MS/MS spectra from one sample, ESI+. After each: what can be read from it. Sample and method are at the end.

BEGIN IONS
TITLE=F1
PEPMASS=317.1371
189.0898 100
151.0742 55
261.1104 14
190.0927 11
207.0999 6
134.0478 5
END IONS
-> Formula: undetermined. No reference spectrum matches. Eluted at 2.2 min.

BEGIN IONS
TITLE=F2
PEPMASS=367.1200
191.1053 100
287.1634 20 C14H19N6O+ (loss of SO3)
192.1078 15
129.1025 7 C6H13N2O+
288.1659 7
150.0646 6
260.1634 5
79.0553 5 C6H7+
208.1061 5 C5H14N5O4+ (loss of C9H5NS)
112.0860 4
END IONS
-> Ion C14H19N6O4S+, likely [M+H]+ of C14H18N6O4S; structure open. Eluted at 2.4 min.
Chance of each structure for C14H18N6O4S [M+H]+: Nc1nc(NC2CC2)c2ncn(C3C=CC(COS(=O)(=O)O)C3)c2n1 (in silico), p=0.20 | other, p=0.80

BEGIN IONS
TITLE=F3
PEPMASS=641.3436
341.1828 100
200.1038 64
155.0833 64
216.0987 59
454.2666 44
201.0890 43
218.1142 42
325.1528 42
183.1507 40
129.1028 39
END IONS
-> Formula: undetermined. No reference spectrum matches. Eluted at 3.0 min.

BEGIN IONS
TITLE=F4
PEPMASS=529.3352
185.1658 100 C10H21N2O+
158.0940 60 C6H12N3O2+
186.0878 48
213.1610 40 C11H21N2O2+
129.1028 37 C6H13N2O+
86.0989 35
327.2034 28
120.0828 20 C8H10N+
72.0819 18 C4H10N+
300.1577 16 C13H22N3O5+
END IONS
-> Best ion formula, uncertain: C24H45N6O7+. This spectrum alone may not be enough to confirm it. Eluted at 3.0 min.

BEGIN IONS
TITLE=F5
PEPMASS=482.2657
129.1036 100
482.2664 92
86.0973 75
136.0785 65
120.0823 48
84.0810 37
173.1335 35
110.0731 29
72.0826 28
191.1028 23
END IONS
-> Small ions: 120.0823 C8H10N+, 86.0973 C5H12N+, 84.0810 C5H10N+, 72.0826 C4H10N+. Possible markers: 120.0823 (phenylalanine immonium), 86.0973 (leucine or isoleucine immonium), 84.0810 (lysine or pipecolate immonium). Formula: undetermined. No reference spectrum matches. Eluted at 3.1 min.

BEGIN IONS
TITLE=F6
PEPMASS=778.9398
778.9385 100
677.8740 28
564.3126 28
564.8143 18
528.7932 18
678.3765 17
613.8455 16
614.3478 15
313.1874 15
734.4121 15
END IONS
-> Formula: undetermined. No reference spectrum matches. Eluted at 3.1 min.

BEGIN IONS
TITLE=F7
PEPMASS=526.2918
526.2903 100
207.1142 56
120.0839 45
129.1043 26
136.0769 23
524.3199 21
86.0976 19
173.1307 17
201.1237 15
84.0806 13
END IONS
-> Small ions: 129.1043 C6H13N2O+, 86.0976 C5H12N+, 84.0806 C5H10N+. Possible markers: 86.0976 (leucine or isoleucine immonium), 84.0806 (lysine or pipecolate immonium). Formula: undetermined. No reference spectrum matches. Eluted at 3.2 min.

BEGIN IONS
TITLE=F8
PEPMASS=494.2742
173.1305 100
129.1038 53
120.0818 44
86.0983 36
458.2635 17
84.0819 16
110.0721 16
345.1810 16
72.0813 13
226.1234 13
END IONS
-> Small ions: 120.0818 C8H10N+, 86.0983 C5H12N+, 84.0819 C5H10N+, 72.0813 C4H10N+. Possible markers: 120.0818 (phenylalanine immonium), 86.0983 (leucine or isoleucine immonium), 84.0819 (lysine or pipecolate immonium). Formula: undetermined. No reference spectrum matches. Eluted at 3.2 min.

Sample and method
Species: Homo sapiens
Acquired on: maXis
Preparation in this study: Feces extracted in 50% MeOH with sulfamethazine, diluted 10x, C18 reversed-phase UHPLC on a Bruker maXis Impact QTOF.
Treatment: no buffer
Material: feces
Method: C18 RP-UHPLC, Bruker maXis Impact
Extract: 50% methanol
Clinical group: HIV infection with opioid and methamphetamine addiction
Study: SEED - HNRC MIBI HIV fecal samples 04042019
